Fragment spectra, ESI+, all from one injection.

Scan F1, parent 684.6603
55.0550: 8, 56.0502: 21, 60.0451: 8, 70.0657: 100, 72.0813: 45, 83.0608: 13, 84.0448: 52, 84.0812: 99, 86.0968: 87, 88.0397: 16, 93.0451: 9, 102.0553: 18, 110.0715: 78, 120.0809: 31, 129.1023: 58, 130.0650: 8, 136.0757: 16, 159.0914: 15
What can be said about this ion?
Small ions: 159.0914 C10H11N2+, 130.0650 C9H8N+, 120.0809 C8H10N+, 110.0715 C5H8N3+, 102.0553 C4H8NO2+, 93.0451 C5H5N2+, 88.0397 C3H6NO2+, 86.0968 C5H12N+, 84.0812 C5H10N+, 84.0448 C4H6NO+, 83.0608 C4H7N2+, 72.0813 C4H10N+, 70.0657 C4H8N+, 60.0451 C2H6NO+, 56.0502 C3H6N+, 55.0550 C4H7+. Possible markers: 120.0809 (phenylalanine immonium), 110.0715 (histidine immonium), 86.0968 (leucine or isoleucine immonium). Tentative formulas, best first: C41H86N3O4+ (100% of fragment height); C46H86NO2+ (72% of fragment height). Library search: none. It comes off at 2.4 min.

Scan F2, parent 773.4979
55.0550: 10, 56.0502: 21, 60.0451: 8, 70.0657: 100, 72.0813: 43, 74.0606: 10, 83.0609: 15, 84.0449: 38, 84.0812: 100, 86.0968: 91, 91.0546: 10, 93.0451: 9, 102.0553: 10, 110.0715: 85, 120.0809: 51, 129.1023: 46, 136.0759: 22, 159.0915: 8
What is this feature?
Small ions: 159.0915 C10H11N2+, 120.0809 C8H10N+, 110.0715 C5H8N3+, 102.0553 C4H8NO2+, 93.0451 C5H5N2+, 91.0546 C7H7+, 86.0968 C5H12N+, 84.0812 C5H10N+, 84.0449 C4H6NO+, 83.0609 C4H7N2+, 74.0606 C3H8NO+, 72.0813 C4H10N+, 70.0657 C4H8N+, 60.0451 C2H6NO+, 56.0502 C3H6N+, 55.0550 C4H7+. Possible markers: 120.0809 (phenylalanine immonium), 110.0715 (histidine immonium), 86.0968 (leucine or isoleucine immonium). Formula: undetermined. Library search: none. It comes off at 2.4 min.

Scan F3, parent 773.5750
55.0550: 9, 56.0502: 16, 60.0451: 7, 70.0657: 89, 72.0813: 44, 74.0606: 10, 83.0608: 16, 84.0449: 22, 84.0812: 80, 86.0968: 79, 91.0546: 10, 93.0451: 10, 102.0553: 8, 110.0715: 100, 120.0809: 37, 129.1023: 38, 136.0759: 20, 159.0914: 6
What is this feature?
Small ions: 159.0914 C10H11N2+, 120.0809 C8H10N+, 110.0715 C5H8N3+, 102.0553 C4H8NO2+, 93.0451 C5H5N2+, 91.0546 C7H7+, 86.0968 C5H12N+, 84.0812 C5H10N+, 84.0449 C4H6NO+, 83.0608 C4H7N2+, 74.0606 C3H8NO+, 72.0813 C4H10N+, 70.0657 C4H8N+, 60.0451 C2H6NO+, 56.0502 C3H6N+, 55.0550 C4H7+. Possible markers: 120.0809 (phenylalanine immonium), 110.0715 (histidine immonium), 86.0968 (leucine or isoleucine immonium). Formula: undetermined. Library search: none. It comes off at 2.4 min.

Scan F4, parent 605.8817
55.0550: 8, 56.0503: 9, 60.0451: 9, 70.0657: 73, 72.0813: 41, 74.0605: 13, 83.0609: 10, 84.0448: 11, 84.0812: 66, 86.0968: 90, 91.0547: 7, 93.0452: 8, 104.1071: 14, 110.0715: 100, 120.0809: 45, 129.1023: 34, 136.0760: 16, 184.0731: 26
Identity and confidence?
Small ions: 136.0760 C8H10NO+, 120.0809 C8H10N+, 110.0715 C5H8N3+, 104.1071 C5H14NO+, 93.0452 C5H5N2+, 91.0547 C7H7+, 86.0968 C5H12N+, 84.0812 C5H10N+, 84.0448 C4H6NO+, 83.0609 C4H7N2+, 74.0605 C3H8NO+, 72.0813 C4H10N+, 70.0657 C4H8N+, 60.0451 C2H6NO+, 56.0503 C3H6N+, 55.0550 C4H7+. Possible markers: 136.0760 (tyrosine immonium), 120.0809 (phenylalanine immonium), 110.0715 (histidine immonium). Formula: undetermined. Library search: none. It comes off at 2.4 min.

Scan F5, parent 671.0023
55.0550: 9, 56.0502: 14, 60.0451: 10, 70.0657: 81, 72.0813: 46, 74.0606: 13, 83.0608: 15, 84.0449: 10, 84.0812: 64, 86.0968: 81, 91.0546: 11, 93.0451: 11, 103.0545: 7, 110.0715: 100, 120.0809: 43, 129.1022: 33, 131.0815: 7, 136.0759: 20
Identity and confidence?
Small ions: 131.0815 C5H11N2O2+, 120.0809 C8H10N+, 110.0715 C5H8N3+, 103.0545 C8H7+, 93.0451 C5H5N2+, 91.0546 C7H7+, 86.0968 C5H12N+, 84.0812 C5H10N+, 84.0449 C4H6NO+, 83.0608 C4H7N2+, 74.0606 C3H8NO+, 72.0813 C4H10N+, 70.0657 C4H8N+, 60.0451 C2H6NO+, 56.0502 C3H6N+, 55.0550 C4H7+. Possible markers: 120.0809 (phenylalanine immonium), 110.0715 (histidine immonium), 86.0968 (leucine or isoleucine immonium). Formula: undetermined. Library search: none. It comes off at 2.4 min.

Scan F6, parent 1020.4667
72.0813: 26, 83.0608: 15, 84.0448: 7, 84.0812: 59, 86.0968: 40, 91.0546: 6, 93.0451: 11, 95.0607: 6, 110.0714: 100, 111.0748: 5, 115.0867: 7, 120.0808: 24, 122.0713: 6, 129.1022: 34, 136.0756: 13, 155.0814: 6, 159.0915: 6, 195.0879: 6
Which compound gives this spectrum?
Small ions: 159.0915 C10H11N2+, 122.0713 C6H8N3+, 120.0808 C8H10N+, 115.0867 C5H11N2O+, 110.0714 C5H8N3+, 95.0607 C5H7N2+, 93.0451 C5H5N2+, 91.0546 C7H7+, 86.0968 C5H12N+, 84.0812 C5H10N+, 84.0448 C4H6NO+, 83.0608 C4H7N2+, 72.0813 C4H10N+. Possible markers: 120.0808 (phenylalanine immonium), 110.0714 (histidine immonium), 86.0968 (leucine or isoleucine immonium). Formula: undetermined. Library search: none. It comes off at 2.4 min.

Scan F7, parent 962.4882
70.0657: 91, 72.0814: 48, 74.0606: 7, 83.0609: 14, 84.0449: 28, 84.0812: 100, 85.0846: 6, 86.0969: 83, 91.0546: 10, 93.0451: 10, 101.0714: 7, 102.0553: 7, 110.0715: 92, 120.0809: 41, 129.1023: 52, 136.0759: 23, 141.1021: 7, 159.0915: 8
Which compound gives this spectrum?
Small ions: 159.0915 C10H11N2+, 120.0809 C8H10N+, 110.0715 C5H8N3+, 102.0553 C4H8NO2+, 101.0714 C4H9N2O+, 93.0451 C5H5N2+, 91.0546 C7H7+, 86.0969 C5H12N+, 84.0812 C5H10N+, 84.0449 C4H6NO+, 83.0609 C4H7N2+, 74.0606 C3H8NO+, 72.0814 C4H10N+, 70.0657 C4H8N+. Possible markers: 120.0809 (phenylalanine immonium), 110.0715 (histidine immonium), 86.0969 (leucine or isoleucine immonium). Formula: undetermined. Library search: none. It comes off at 2.4 min.

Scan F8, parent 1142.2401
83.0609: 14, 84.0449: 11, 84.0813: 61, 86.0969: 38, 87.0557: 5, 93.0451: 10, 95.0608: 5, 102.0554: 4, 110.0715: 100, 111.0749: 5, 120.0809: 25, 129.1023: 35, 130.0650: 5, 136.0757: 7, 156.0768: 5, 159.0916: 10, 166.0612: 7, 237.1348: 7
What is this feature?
Small ions: 159.0916 C10H11N2+, 156.0768 C6H10N3O2+, 120.0809 C8H10N+, 110.0715 C5H8N3+, 95.0608 C5H7N2+, 93.0451 C5H5N2+, 86.0969 C5H12N+, 84.0813 C5H10N+, 84.0449 C4H6NO+, 83.0609 C4H7N2+. Possible markers: 120.0809 (phenylalanine immonium), 110.0715 (histidine immonium), 86.0969 (leucine or isoleucine immonium). Formula: undetermined. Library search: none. It comes off at 2.5 min.

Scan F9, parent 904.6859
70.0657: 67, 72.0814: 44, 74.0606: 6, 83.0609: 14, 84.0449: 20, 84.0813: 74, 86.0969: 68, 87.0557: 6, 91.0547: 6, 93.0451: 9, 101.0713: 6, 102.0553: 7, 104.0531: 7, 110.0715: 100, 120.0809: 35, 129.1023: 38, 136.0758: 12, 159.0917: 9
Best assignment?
Small ions: 159.0917 C10H11N2+, 120.0809 C8H10N+, 110.0715 C5H8N3+, 102.0553 C4H8NO2+, 101.0713 C4H9N2O+, 93.0451 C5H5N2+, 91.0547 C7H7+, 87.0557 C3H7N2O+, 86.0969 C5H12N+, 84.0813 C5H10N+, 84.0449 C4H6NO+, 83.0609 C4H7N2+, 74.0606 C3H8NO+, 72.0814 C4H10N+, 70.0657 C4H8N+. Possible markers: 120.0809 (phenylalanine immonium), 110.0715 (histidine immonium), 86.0969 (leucine or isoleucine immonium). Formula: undetermined. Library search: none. It comes off at 2.5 min.

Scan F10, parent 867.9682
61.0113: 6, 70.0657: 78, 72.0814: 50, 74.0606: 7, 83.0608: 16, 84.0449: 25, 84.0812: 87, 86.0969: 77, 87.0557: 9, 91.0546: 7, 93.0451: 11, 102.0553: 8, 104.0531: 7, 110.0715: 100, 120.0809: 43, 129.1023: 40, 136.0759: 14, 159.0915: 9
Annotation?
Small ions: 159.0915 C10H11N2+, 120.0809 C8H10N+, 110.0715 C5H8N3+, 102.0553 C4H8NO2+, 93.0451 C5H5N2+, 91.0546 C7H7+, 87.0557 C3H7N2O+, 86.0969 C5H12N+, 84.0812 C5H10N+, 84.0449 C4H6NO+, 83.0608 C4H7N2+, 74.0606 C3H8NO+, 72.0814 C4H10N+, 70.0657 C4H8N+. Possible markers: 120.0809 (phenylalanine immonium), 110.0715 (histidine immonium), 86.0969 (leucine or isoleucine immonium). Formula: undetermined. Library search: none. It comes off at 2.5 min.

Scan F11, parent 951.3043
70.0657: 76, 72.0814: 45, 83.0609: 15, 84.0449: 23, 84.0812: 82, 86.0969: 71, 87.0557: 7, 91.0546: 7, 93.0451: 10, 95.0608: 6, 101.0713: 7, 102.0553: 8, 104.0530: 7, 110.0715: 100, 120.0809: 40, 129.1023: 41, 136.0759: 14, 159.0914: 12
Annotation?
Small ions: 159.0914 C10H11N2+, 120.0809 C8H10N+, 110.0715 C5H8N3+, 102.0553 C4H8NO2+, 101.0713 C4H9N2O+, 95.0608 C5H7N2+, 93.0451 C5H5N2+, 91.0546 C7H7+, 87.0557 C3H7N2O+, 86.0969 C5H12N+, 84.0812 C5H10N+, 84.0449 C4H6NO+, 83.0609 C4H7N2+, 72.0814 C4H10N+, 70.0657 C4H8N+. Possible markers: 120.0809 (phenylalanine immonium), 110.0715 (histidine immonium), 86.0969 (leucine or isoleucine immonium). Formula: undetermined. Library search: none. It comes off at 2.5 min.

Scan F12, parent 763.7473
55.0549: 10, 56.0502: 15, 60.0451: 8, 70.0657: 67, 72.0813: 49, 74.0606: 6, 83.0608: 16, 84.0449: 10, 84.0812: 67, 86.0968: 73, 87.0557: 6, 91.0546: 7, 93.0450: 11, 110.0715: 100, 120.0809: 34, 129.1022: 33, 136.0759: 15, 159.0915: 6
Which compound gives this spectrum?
Small ions: 159.0915 C10H11N2+, 120.0809 C8H10N+, 110.0715 C5H8N3+, 93.0450 C5H5N2+, 91.0546 C7H7+, 87.0557 C3H7N2O+, 86.0968 C5H12N+, 84.0812 C5H10N+, 84.0449 C4H6NO+, 83.0608 C4H7N2+, 74.0606 C3H8NO+, 72.0813 C4H10N+, 70.0657 C4H8N+, 60.0451 C2H6NO+, 56.0502 C3H6N+, 55.0549 C4H7+. Possible markers: 120.0809 (phenylalanine immonium), 110.0715 (histidine immonium), 86.0968 (leucine or isoleucine immonium). Formula: undetermined. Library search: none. It comes off at 2.5 min.

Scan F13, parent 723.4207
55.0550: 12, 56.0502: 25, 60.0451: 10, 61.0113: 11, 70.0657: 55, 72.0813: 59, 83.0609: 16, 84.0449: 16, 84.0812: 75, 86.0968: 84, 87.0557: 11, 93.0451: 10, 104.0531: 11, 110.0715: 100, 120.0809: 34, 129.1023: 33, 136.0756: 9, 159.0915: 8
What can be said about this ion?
Small ions: 159.0915 C10H11N2+, 120.0809 C8H10N+, 110.0715 C5H8N3+, 93.0451 C5H5N2+, 87.0557 C3H7N2O+, 86.0968 C5H12N+, 84.0812 C5H10N+, 84.0449 C4H6NO+, 83.0609 C4H7N2+, 72.0813 C4H10N+, 70.0657 C4H8N+, 60.0451 C2H6NO+, 56.0502 C3H6N+, 55.0550 C4H7+. Possible markers: 120.0809 (phenylalanine immonium), 110.0715 (histidine immonium), 86.0968 (leucine or isoleucine immonium). Formula: undetermined. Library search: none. It comes off at 2.5 min.

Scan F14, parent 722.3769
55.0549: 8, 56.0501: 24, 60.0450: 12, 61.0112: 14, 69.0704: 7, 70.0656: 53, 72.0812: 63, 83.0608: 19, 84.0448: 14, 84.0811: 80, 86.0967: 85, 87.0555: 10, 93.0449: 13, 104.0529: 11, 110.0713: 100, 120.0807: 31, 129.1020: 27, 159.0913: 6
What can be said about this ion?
Small ions: 159.0913 C10H11N2+, 120.0807 C8H10N+, 110.0713 C5H8N3+, 93.0449 C5H5N2+, 87.0555 C3H7N2O+, 86.0967 C5H12N+, 84.0811 C5H10N+, 84.0448 C4H6NO+, 83.0608 C4H7N2+, 72.0812 C4H10N+, 70.0656 C4H8N+, 69.0704 C5H9+, 60.0450 C2H6NO+, 56.0501 C3H6N+, 55.0549 C4H7+. Possible markers: 120.0807 (phenylalanine immonium), 110.0713 (histidine immonium), 86.0967 (leucine or isoleucine immonium). Tentative formulas, best first: C44H56N3O2S2+ (98% of fragment height). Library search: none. It comes off at 2.5 min.

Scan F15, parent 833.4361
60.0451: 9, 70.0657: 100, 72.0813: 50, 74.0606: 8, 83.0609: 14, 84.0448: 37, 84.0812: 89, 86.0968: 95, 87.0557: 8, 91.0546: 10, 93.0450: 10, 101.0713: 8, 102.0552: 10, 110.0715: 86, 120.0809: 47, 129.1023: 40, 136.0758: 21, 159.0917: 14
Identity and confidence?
Small ions: 159.0917 C10H11N2+, 120.0809 C8H10N+, 110.0715 C5H8N3+, 102.0552 C4H8NO2+, 101.0713 C4H9N2O+, 93.0450 C5H5N2+, 91.0546 C7H7+, 87.0557 C3H7N2O+, 86.0968 C5H12N+, 84.0812 C5H10N+, 84.0448 C4H6NO+, 83.0609 C4H7N2+, 74.0606 C3H8NO+, 72.0813 C4H10N+, 70.0657 C4H8N+, 60.0451 C2H6NO+. Possible markers: 120.0809 (phenylalanine immonium), 110.0715 (histidine immonium), 84.0812 (lysine or pipecolate immonium). Formula: undetermined. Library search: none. It comes off at 2.5 min.

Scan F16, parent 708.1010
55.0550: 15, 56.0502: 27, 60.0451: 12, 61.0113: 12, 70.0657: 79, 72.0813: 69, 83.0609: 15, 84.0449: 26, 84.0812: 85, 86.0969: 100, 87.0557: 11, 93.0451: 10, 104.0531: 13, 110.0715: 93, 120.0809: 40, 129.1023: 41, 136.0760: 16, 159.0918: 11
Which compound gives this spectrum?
Small ions: 159.0918 C10H11N2+, 136.0760 C8H10NO+, 120.0809 C8H10N+, 110.0715 C5H8N3+, 93.0451 C5H5N2+, 87.0557 C3H7N2O+, 86.0969 C5H12N+, 84.0812 C5H10N+, 84.0449 C4H6NO+, 83.0609 C4H7N2+, 72.0813 C4H10N+, 70.0657 C4H8N+, 60.0451 C2H6NO+, 56.0502 C3H6N+, 55.0550 C4H7+. Possible markers: 136.0760 (tyrosine immonium), 120.0809 (phenylalanine immonium), 110.0715 (histidine immonium). Formula: undetermined. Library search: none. It comes off at 2.5 min.

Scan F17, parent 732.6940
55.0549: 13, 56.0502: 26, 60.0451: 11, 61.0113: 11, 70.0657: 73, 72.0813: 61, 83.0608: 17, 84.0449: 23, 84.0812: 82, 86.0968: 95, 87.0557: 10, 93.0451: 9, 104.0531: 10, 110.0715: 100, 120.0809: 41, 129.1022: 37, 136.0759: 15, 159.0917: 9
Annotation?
Small ions: 159.0917 C10H11N2+, 120.0809 C8H10N+, 110.0715 C5H8N3+, 93.0451 C5H5N2+, 87.0557 C3H7N2O+, 86.0968 C5H12N+, 84.0812 C5H10N+, 84.0449 C4H6NO+, 83.0608 C4H7N2+, 72.0813 C4H10N+, 70.0657 C4H8N+, 60.0451 C2H6NO+, 56.0502 C3H6N+, 55.0549 C4H7+. Possible markers: 120.0809 (phenylalanine immonium), 110.0715 (histidine immonium), 84.0812 (lysine or pipecolate immonium). Tentative formulas, best first: C46H90N3O3+ (94% of fragment height). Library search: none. It comes off at 2.5 min.

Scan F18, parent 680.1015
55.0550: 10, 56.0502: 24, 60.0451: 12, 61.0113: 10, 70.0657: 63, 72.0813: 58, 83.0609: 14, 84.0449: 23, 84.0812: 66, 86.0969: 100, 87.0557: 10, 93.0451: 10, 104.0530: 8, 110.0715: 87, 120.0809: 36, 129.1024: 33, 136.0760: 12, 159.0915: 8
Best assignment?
Small ions: 159.0915 C10H11N2+, 136.0760 C8H10NO+, 120.0809 C8H10N+, 110.0715 C5H8N3+, 93.0451 C5H5N2+, 87.0557 C3H7N2O+, 86.0969 C5H12N+, 84.0812 C5H10N+, 84.0449 C4H6NO+, 83.0609 C4H7N2+, 72.0813 C4H10N+, 70.0657 C4H8N+, 60.0451 C2H6NO+, 56.0502 C3H6N+, 55.0550 C4H7+. Possible markers: 120.0809 (phenylalanine immonium), 110.0715 (histidine immonium), 84.0812 (lysine or pipecolate immonium). Formula: undetermined. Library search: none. It comes off at 2.6 min.

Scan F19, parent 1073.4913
83.0609: 16 (C4H7N2+), 84.0449: 36 (C4H6NO+), 84.0812: 100 (C5H10N+), 86.0968: 71 (C5H12N+), 87.0557: 7 (C3H7N2O+), 91.0546: 10 (C7H7+), 93.0451: 12 (C5H5N2+), 95.0608: 6 (C5H7N2+), 101.0713: 9 (C4H9N2O+), 102.0553: 10 (C4H8NO2+), 103.0545: 8 (C8H7+), 110.0715: 91 (C5H8N3+), 115.0867: 7 (C5H11N2O+), 120.0809: 51 (C8H10N+), 129.1023: 54 (C6H13N2O+), 130.0652: 8 (C9H8N+), 136.0758: 23 (C8H10NO+), 159.0914: 11 (C10H11N2+)
Best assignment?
Ion C50H78N6NaO14S2+, likely [2M+Na]+ of C25H39N3O7S; structure open. This ion alone may not settle the call. Confidence 0.80. It comes off at 2.6 min.

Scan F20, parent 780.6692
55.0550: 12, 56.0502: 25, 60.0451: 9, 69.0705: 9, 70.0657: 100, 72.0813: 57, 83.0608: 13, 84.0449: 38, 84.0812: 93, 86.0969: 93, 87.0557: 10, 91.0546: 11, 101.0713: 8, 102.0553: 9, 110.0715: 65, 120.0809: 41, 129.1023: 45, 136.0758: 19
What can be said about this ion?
Small ions: 120.0809 C8H10N+, 110.0715 C5H8N3+, 102.0553 C4H8NO2+, 101.0713 C4H9N2O+, 91.0546 C7H7+, 87.0557 C3H7N2O+, 86.0969 C5H12N+, 84.0812 C5H10N+, 84.0449 C4H6NO+, 83.0608 C4H7N2+, 72.0813 C4H10N+, 70.0657 C4H8N+, 69.0705 C5H9+, 60.0451 C2H6NO+, 56.0502 C3H6N+, 55.0550 C4H7+. Possible markers: 120.0809 (phenylalanine immonium), 110.0715 (histidine immonium), 84.0812 (lysine or pipecolate immonium). Formula: undetermined. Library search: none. It comes off at 2.6 min.

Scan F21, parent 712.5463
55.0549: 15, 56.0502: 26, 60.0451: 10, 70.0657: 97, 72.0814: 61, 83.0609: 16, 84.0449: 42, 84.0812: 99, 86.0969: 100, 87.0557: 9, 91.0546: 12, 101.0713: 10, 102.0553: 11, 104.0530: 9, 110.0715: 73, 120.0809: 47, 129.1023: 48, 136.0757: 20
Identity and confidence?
Small ions: 120.0809 C8H10N+, 110.0715 C5H8N3+, 102.0553 C4H8NO2+, 101.0713 C4H9N2O+, 91.0546 C7H7+, 87.0557 C3H7N2O+, 86.0969 C5H12N+, 84.0812 C5H10N+, 84.0449 C4H6NO+, 83.0609 C4H7N2+, 72.0814 C4H10N+, 70.0657 C4H8N+, 60.0451 C2H6NO+, 56.0502 C3H6N+, 55.0549 C4H7+. Possible markers: 120.0809 (phenylalanine immonium), 110.0715 (histidine immonium), 84.0812 (lysine or pipecolate immonium). Tentative formulas, best first: C39H74N3O8+ (94% of fragment height). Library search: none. It comes off at 2.6 min.

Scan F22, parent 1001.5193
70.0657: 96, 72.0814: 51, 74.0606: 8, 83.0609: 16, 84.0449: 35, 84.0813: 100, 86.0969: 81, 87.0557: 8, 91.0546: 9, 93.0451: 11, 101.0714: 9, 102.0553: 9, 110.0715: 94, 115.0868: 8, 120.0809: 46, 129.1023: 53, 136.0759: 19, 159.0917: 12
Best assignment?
Small ions: 159.0917 C10H11N2+, 120.0809 C8H10N+, 115.0868 C5H11N2O+, 110.0715 C5H8N3+, 102.0553 C4H8NO2+, 101.0714 C4H9N2O+, 93.0451 C5H5N2+, 91.0546 C7H7+, 87.0557 C3H7N2O+, 86.0969 C5H12N+, 84.0813 C5H10N+, 84.0449 C4H6NO+, 83.0609 C4H7N2+, 74.0606 C3H8NO+, 72.0814 C4H10N+, 70.0657 C4H8N+. Possible markers: 120.0809 (phenylalanine immonium), 110.0715 (histidine immonium), 84.0813 (lysine or pipecolate immonium). Formula: undetermined. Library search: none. It comes off at 2.6 min.

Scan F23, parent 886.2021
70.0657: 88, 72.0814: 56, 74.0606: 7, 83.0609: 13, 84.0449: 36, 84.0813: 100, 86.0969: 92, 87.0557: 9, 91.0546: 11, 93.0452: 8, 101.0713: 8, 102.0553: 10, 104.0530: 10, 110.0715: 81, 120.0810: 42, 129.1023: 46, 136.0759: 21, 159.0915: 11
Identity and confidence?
Small ions: 159.0915 C10H11N2+, 120.0810 C8H10N+, 110.0715 C5H8N3+, 102.0553 C4H8NO2+, 101.0713 C4H9N2O+, 93.0452 C5H5N2+, 91.0546 C7H7+, 87.0557 C3H7N2O+, 86.0969 C5H12N+, 84.0813 C5H10N+, 84.0449 C4H6NO+, 83.0609 C4H7N2+, 74.0606 C3H8NO+, 72.0814 C4H10N+, 70.0657 C4H8N+. Possible markers: 120.0810 (phenylalanine immonium), 110.0715 (histidine immonium), 84.0813 (lysine or pipecolate immonium). Formula: undetermined. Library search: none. It comes off at 2.6 min.

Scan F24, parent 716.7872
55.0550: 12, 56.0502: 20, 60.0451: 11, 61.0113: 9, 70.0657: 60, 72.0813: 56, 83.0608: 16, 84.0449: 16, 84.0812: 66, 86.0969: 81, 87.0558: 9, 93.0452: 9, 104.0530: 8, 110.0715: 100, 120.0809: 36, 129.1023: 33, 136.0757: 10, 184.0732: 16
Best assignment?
Small ions: 120.0809 C8H10N+, 110.0715 C5H8N3+, 93.0452 C5H5N2+, 87.0558 C3H7N2O+, 86.0969 C5H12N+, 84.0812 C5H10N+, 84.0449 C4H6NO+, 83.0608 C4H7N2+, 72.0813 C4H10N+, 70.0657 C4H8N+, 60.0451 C2H6NO+, 56.0502 C3H6N+, 55.0550 C4H7+. Possible markers: 120.0809 (phenylalanine immonium), 110.0715 (histidine immonium), 84.0812 (lysine or pipecolate immonium). Formula: undetermined. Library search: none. It comes off at 2.8 min.

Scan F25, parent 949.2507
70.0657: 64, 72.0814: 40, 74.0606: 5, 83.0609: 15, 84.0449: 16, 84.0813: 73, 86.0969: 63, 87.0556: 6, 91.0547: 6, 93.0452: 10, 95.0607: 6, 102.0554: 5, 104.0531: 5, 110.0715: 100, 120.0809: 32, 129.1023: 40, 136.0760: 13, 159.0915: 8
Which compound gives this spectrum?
Small ions: 159.0915 C10H11N2+, 136.0760 C8H10NO+, 120.0809 C8H10N+, 110.0715 C5H8N3+, 102.0554 C4H8NO2+, 95.0607 C5H7N2+, 93.0452 C5H5N2+, 91.0547 C7H7+, 87.0556 C3H7N2O+, 86.0969 C5H12N+, 84.0813 C5H10N+, 84.0449 C4H6NO+, 83.0609 C4H7N2+, 74.0606 C3H8NO+, 72.0814 C4H10N+, 70.0657 C4H8N+. Possible markers: 120.0809 (phenylalanine immonium), 110.0715 (histidine immonium), 84.0813 (lysine or pipecolate immonium). Formula: undetermined. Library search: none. It comes off at 5.7 min.

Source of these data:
Species: Golden Syrian hamster
MS platform: Q Exactive Plus
Study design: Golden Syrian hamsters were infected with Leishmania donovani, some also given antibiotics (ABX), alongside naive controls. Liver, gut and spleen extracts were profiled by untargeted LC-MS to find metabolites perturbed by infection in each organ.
Sample metadata: method: C8 column, positive mode, Q Exactive Plus; health: infected with Leishmania donovani; treatment: antibiotics; material: spleen
Project: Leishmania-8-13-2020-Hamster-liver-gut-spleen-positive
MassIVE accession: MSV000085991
